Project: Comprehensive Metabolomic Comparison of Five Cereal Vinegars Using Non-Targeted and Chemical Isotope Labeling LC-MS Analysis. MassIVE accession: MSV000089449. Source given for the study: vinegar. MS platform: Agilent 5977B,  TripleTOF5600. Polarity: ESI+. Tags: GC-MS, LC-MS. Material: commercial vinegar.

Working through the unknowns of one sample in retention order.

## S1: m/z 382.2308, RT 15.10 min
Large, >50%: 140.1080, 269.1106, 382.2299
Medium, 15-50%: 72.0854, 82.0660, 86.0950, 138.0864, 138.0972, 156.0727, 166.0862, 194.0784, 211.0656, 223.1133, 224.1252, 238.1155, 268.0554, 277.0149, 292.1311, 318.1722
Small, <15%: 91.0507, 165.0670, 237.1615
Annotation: Small ions: 140.1080 C8H14NO+, 82.0660 C5H8N+. No confident formula. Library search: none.

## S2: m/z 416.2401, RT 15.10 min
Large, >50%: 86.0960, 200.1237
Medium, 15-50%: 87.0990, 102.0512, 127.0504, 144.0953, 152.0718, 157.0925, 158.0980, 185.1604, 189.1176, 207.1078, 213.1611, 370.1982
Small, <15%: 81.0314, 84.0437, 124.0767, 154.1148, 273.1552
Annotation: Neutral losses: C2H6O to 370.1982, C8H13NO5 to 213.1611. Small ions: 158.0980 C11H12N+, 152.0718 C8H10NO2+, 124.0767 C7H10NO+, 86.0960 C5H12N+. Often a marker: 86.0960 (leucine or isoleucine immonium); isomers are possible. No confident formula. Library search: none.

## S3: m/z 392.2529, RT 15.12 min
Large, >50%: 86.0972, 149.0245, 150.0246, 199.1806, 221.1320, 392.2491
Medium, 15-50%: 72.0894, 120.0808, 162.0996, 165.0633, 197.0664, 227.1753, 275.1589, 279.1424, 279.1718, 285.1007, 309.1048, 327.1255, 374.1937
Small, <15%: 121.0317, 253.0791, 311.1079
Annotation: Small ions: 120.0808 C8H10N+, 86.0972 C5H12N+. Often a marker: 120.0808 (phenylalanine immonium), 86.0972 (leucine or isoleucine immonium); isomers are possible. No confident formula. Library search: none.

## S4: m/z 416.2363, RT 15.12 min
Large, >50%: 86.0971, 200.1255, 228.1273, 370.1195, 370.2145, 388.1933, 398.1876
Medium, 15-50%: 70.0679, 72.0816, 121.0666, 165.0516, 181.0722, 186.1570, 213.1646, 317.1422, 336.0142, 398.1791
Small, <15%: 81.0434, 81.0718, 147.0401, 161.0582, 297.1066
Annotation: Small ions: 86.0971 C5H12N+, 72.0816 C4H10N+. Often a marker: 86.0971 (leucine or isoleucine immonium); isomers are possible. No confident formula. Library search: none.

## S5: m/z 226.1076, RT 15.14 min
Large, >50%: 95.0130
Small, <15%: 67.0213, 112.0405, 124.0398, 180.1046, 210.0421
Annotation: Ion formula probably C11H16NO4+.
Assigned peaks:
124.0398 C6H6NO2+
95.0130 C5H3O2+

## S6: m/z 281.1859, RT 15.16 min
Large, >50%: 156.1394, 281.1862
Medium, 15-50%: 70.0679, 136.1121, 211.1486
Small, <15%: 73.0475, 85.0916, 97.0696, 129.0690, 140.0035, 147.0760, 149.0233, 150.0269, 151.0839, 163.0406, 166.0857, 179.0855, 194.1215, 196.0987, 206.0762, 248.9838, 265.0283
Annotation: Ion formula probably C15H25N2O3+.
Assigned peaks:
281.1862 C15H25N2O3+ (precursor)
166.0857 C9H12NO2+
156.1394 C9H18NO+
149.0233 C8H5O3+
147.0760 C5H11N2O3+
136.1121 C9H14N+

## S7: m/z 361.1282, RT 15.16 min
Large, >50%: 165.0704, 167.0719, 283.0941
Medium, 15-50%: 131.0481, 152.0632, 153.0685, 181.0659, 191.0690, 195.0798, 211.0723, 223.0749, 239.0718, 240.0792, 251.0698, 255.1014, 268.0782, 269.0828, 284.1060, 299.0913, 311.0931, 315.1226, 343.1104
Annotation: Composition C19H21O7+; not identified further.
Assigned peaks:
315.1226 C18H19O5+
311.0931 C18H15O5+
299.0913 C17H15O5+
284.1060 C17H16O4+•
269.0828 C16H13O4+
255.1014 C16H15O3+
251.0698 C16H11O3+
240.0792 C15H12O3+•
239.0718 C15H11O3+
223.0749 C15H11O2+
195.0798 C14H11O+
181.0659 C13H9O+
167.0719 C9H11O3+
165.0704 C13H9+
152.0632 C12H8+•

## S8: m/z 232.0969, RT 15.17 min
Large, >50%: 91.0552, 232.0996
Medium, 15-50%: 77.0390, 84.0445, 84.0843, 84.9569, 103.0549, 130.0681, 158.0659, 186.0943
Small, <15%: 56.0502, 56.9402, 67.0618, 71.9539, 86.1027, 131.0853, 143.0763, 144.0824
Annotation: Neutral losses: C5H7NO3 to 103.0549. Small ions: 131.0853 C10H11+, 103.0549 C8H7+, 91.0552 C7H7+, 84.0445 C4H6NO+, 77.0390 C6H5+. Often a marker: 91.0552 (benzyl or tropylium), 84.0445 (glutamate or glutamine fragment); isomers are possible. No confident formula. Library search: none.

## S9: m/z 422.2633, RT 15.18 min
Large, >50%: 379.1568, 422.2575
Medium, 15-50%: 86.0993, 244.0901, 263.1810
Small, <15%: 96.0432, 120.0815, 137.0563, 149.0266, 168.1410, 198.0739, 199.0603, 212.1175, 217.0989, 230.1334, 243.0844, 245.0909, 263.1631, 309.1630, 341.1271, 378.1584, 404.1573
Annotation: Small ions: 120.0815 C8H10N+. Often a marker: 120.0815 (phenylalanine immonium); isomers are possible. No confident formula. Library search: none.

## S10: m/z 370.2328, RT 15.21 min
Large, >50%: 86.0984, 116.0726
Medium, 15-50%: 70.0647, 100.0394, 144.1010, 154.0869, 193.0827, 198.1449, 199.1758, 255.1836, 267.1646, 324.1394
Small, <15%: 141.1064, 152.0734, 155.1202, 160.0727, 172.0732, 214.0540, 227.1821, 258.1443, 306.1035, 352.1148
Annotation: Small ions: 100.0394 C4H6NO2+, 70.0647 C4H8N+. Often a marker: 70.0647 (proline immonium); isomers are possible. No confident formula. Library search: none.

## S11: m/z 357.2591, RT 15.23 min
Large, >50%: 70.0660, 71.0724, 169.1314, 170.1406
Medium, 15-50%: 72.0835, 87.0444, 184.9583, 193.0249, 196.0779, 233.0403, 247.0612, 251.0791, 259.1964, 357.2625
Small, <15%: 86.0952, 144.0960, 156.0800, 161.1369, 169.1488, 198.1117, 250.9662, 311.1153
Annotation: Small ions: 87.0444 C4H7O2+, 70.0660 C4H8N+. Often a marker: 70.0660 (proline immonium); isomers are possible. No confident formula. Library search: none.

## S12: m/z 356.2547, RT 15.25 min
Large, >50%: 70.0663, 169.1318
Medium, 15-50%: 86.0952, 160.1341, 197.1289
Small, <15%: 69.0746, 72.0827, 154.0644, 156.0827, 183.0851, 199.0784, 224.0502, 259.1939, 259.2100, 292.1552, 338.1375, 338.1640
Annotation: Small ions: 160.1341 C8H18NO2+, 70.0663 C4H8N+. Often a marker: 70.0663 (proline immonium); isomers are possible. No confident formula. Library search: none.

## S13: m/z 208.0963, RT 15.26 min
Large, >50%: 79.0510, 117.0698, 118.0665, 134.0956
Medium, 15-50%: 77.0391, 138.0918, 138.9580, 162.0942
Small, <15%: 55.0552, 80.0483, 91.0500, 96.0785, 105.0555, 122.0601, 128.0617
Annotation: Composition C11H14NO3+; not identified further.

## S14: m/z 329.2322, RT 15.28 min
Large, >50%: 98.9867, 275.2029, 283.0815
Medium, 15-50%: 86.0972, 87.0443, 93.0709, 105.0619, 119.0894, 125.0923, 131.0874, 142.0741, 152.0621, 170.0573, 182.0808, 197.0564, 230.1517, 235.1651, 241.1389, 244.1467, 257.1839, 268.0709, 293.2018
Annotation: Neutral losses: 3 H2O to 275.2029. Small ions: 93.0709 C7H9+, 87.0443 C4H7O2+, 86.0972 C5H12N+. Often a marker: 86.0972 (leucine or isoleucine immonium); isomers are possible. No confident formula. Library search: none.

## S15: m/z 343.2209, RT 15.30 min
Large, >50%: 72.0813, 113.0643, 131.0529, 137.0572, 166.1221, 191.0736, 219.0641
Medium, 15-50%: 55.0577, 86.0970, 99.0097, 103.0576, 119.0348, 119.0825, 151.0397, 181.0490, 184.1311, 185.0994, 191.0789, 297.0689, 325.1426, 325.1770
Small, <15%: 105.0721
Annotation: Small ions: 86.0970 C5H12N+, 72.0813 C4H10N+. Often a marker: 86.0970 (leucine or isoleucine immonium); isomers are possible. No confident formula. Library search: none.

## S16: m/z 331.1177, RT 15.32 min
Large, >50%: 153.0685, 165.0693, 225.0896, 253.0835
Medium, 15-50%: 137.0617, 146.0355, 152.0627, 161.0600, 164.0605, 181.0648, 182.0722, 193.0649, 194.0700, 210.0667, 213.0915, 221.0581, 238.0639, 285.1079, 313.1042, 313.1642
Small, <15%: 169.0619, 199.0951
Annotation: Ion formula probably C18H19O6+. Another ion of the same compound would help confirm this.

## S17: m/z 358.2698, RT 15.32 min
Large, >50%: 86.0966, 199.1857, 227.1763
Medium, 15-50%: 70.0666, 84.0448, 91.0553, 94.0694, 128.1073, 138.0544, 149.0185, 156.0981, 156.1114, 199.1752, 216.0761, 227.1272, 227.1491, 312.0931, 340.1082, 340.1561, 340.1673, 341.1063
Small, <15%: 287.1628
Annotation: Likely formula C18H35N3O4 ([M+H]+, ion C18H36N3O4+).

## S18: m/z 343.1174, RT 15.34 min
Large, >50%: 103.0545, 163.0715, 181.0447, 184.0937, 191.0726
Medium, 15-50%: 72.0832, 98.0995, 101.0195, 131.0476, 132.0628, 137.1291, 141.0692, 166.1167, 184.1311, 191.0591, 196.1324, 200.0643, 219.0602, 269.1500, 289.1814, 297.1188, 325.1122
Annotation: Small ions: 103.0545 C8H7+. No confident formula. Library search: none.

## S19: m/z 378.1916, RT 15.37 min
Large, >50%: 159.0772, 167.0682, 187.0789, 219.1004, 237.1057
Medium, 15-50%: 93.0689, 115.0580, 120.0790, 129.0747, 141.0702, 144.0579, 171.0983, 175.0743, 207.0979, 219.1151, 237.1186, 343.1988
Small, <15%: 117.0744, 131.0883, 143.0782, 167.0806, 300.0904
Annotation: Small ions: 141.0702 C11H9+. No confident formula. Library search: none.

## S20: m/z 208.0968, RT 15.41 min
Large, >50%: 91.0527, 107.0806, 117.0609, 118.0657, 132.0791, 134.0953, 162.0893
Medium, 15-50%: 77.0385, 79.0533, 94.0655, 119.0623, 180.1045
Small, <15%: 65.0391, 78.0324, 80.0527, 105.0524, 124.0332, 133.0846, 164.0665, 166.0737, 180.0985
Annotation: Likely formula C11H13NO3 ([M+H]+, ion C11H14NO3+).

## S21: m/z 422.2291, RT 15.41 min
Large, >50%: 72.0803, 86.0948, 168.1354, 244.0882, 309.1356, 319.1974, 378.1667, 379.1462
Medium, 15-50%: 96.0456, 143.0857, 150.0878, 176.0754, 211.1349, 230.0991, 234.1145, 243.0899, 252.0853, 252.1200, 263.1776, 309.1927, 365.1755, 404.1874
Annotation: Small ions: 143.0857 C11H11+, 96.0456 C5H6NO+, 72.0803 C4H10N+. No confident formula. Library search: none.

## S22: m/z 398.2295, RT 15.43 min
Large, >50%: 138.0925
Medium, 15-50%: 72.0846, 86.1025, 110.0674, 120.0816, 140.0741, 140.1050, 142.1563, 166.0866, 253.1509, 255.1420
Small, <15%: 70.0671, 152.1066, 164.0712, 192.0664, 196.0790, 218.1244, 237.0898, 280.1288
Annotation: Small ions: 138.0925 C8H12NO+, 120.0816 C8H10N+. Often a marker: 120.0816 (phenylalanine immonium); isomers are possible. No confident formula. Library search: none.
